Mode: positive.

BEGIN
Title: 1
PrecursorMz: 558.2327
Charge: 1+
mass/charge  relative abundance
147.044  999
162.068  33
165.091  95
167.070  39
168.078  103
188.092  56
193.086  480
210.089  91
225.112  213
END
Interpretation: Ranked ion formulas (unconfirmed): C29H36NO10+ (score 0.76, explains 95%). If C29H36NO10+: assigned ions: 225.112 C12H17O4+, 193.086 C11H13O3+, 188.092 C8H14NO4+, 165.091 C10H13O2+, 147.044 C9H7O2+. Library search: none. Eluted at 8.2 min.

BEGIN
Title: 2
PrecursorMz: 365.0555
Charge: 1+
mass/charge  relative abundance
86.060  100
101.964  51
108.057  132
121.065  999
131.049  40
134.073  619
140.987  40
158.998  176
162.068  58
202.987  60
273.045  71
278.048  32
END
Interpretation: Fragments with one fitting formula: 121.065 C8H9O+, 86.060 C4H8NO+. Ranked ion formulas (unconfirmed): C14H13N4O6S+ (score 0.17, explains 95%). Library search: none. Eluted at 8.2 min.

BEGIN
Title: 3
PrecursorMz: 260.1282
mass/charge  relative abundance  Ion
68.050  156  C4H6N+
82.029  200  C4H4NO+
91.055  72  C7H7+
96.045  380  C5H6NO+
98.060  152  C5H8NO+
100.040  85  C4H6NO2+
103.055  81  C8H7+
105.070  114  C8H9+
121.065  75  C8H9O+
125.899  44
131.050  217  C9H7O+
148.052  91
150.110  54
160.052  53
161.060  103  C10H9O2+
163.076  330  C10H11O2+
176.048  71
191.071  999
END
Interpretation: Likely formula C15H17NO3 ([M+H]+, ion C15H18NO3+). Likely class: Cinnamic acids and derivatives. Eluted at 8.1 min.
Chance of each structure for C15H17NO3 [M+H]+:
COc1ccc(C=CC(=O)N2CC=CC2)cc1OC (in silico) (12%)
other (88%)

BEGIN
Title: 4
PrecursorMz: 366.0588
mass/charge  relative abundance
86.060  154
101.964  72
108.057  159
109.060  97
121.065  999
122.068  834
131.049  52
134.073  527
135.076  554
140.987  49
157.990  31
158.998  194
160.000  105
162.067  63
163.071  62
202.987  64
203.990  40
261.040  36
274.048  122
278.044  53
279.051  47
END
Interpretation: Fragments with one fitting formula: 121.065 C8H9O+, 86.060 C4H8NO+. No confident formula. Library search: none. Eluted at 8.2 min.

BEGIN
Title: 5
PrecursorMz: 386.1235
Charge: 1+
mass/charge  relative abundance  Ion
121.065  58  C8H9O+
134.059  31
135.044  41  C8H7O2+
162.055  445  C9H8NO2+
169.086  378  C9H13O3+
172.038  51  C10H6NO2+
181.086  145  C10H13O3+
190.050  251  C10H8NO3+
192.079  36
208.110  55
218.045  999  C11H8NO4+
221.080  66  C12H13O4+
243.041  32
END
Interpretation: Best ion formula, uncertain: C20H20NO7+. Eluted at 8.2 min.

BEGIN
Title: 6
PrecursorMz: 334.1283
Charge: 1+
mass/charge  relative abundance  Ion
84.044  34
102.055  999  C4H8NO2+
103.058  297
144.065  128  C6H10NO3+
145.069  69
158.998  30
END
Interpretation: Tentatively COc1cc(C=CC(=O)N2CC(O)C=CC2=O)cc(OC)c1OC or a related isomer (C17H19NO6, [M+H]+). This scan alone may not settle the call. Eluted at 8.4 min.
Chance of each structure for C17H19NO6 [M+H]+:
COc1cc(C=CC(=O)N2CC(O)C=CC2=O)cc(OC)c1OC (16%)
COc1cc(C=CC(=O)N2C(=O)C=CCC2O)cc(OC)c1OC (10%)
COc1cc(C=CC(=O)N2OCC=C(C)C2=O)cc(OC)c1OC (5%)
COC1=CC(=O)N(C(=O)C=Cc2cc(OC)c(OC)c(OC)c2)C1 (4%)
other (65%)

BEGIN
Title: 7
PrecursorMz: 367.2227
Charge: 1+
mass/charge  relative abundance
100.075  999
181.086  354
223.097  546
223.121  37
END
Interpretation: Ranked ion formulas (unconfirmed): C19H31N2O5+ (score 0.82, explains 85%). Top candidate: [M+H]+ of C19H30N2O5. If C19H31N2O5+: fragments: 223.097 C12H15O4+, 181.086 C10H13O3+, 100.075 C5H10NO+. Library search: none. Eluted at 8.3 min.

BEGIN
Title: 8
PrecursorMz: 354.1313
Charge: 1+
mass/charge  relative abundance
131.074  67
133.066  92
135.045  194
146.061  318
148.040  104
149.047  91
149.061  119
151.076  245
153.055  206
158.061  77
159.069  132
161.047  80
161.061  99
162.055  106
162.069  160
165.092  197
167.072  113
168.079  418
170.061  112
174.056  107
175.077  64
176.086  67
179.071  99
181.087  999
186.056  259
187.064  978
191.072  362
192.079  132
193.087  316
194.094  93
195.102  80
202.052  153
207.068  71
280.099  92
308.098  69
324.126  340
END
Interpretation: Best ion formula, uncertain: C18H21NNaO5+. Another ion of the same compound would help confirm this. Eluted at 8.2 min.

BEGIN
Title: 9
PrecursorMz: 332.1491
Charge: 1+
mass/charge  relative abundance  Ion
82.065  38
100.075  52  C5H10NO+
103.054  151  C8H7+
104.057  125
131.049  999  C9H7O+
132.052  954
231.121  33
END
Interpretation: Best ion formula, uncertain: C18H22NO5+. Eluted at 8.1 min.

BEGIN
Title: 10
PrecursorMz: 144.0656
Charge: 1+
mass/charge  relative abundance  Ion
56.049  159  C3H6N+
57.070  56  C4H9+
57.935  121
58.942  36
60.044  35
61.928  367
70.065  78  C4H8N+
72.080  41  C4H10N+
75.945  45
84.044  606  C4H6NO+
84.959  47
88.075  44  C4H10NO+
98.096  31
102.055  999  C4H8NO2+
102.954  51
116.971  32
120.965  39
END
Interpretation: Likely formula C6H9NO3 ([M+H]+, ion C6H10NO3+). Eluted at 8.4 min.

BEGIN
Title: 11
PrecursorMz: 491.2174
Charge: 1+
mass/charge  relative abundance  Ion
121.065  34
150.055  154  C8H8NO2+
161.059  999  C10H9O2+
252.102  77  C16H14NO2+
284.128  59  C17H18NO3+
293.128  34
311.139  257  C18H19N2O3+
312.123  78  C18H18NO4+
329.149  93  C18H21N2O4+
END
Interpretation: Best ion formula, uncertain: C28H31N2O6+. Eluted at 8.4 min.

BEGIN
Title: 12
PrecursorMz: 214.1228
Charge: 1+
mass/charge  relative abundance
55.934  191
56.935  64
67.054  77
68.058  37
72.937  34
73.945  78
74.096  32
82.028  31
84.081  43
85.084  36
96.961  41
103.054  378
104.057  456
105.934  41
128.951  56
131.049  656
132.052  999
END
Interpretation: Best ion formula, uncertain: C14H16NO+. Much of the strong signal is not assigned to this ion. Eluted at 8.1 min.

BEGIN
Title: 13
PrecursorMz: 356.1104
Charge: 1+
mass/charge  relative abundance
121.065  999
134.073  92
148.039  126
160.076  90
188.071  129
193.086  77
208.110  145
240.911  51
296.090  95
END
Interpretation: Ranked ion formulas (unconfirmed): C12H23NO9P+ (score 0.67, explains 82%); C17H19NNaO6+ (score 0.15, explains 82%). Top candidate: [M+H]+ of C12H22NO9P. If C12H23NO9P+: peaks explained: 208.110 C8H19NO3P+, 193.086 C11H13O3+, 188.071 C11H10NO2+, 160.076 C10H10NO+, 148.039 C8H6NO2+, 121.065 C8H9O+. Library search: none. Eluted at 8.2 min.

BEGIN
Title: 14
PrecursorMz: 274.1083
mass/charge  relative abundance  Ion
84.081  62  C5H10N+
103.054  127  C8H7+
110.060  42  C6H8NO+
131.049  999  C9H7O+
163.075  62  C10H11O2+
191.070  308  C11H11O3+
END
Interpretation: Best ion formula, uncertain: C15H16NO4+. Eluted at 8.2 min.

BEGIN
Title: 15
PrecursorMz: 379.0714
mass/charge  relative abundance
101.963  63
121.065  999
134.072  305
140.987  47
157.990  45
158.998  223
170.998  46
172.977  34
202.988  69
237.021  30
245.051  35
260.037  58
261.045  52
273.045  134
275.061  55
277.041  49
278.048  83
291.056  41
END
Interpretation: Fragments with one fitting formula: 121.065 C8H9O+. Ranked ion formulas (unconfirmed): C15H15N4O6S+ (score 0.12, explains 96%). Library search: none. Eluted at 8.2 min.

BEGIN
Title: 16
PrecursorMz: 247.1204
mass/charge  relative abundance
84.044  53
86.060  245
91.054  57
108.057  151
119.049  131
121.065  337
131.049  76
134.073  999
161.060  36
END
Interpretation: Fragments with one fitting formula: 91.054 C7H7+, 86.060 C4H8NO+, 84.044 C4H6NO+. No confident formula. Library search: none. Eluted at 8.2 min.

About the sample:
Source: Piper
MS platform: Orbitrap ID-X
Preparation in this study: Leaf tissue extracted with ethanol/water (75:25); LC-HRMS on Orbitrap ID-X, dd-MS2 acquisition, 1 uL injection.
Extract: ethanol/water 75:25
Material: leaf
Method: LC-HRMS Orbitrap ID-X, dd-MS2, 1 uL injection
Dataset: Piper Plants LC-HRMS Screening
Tags: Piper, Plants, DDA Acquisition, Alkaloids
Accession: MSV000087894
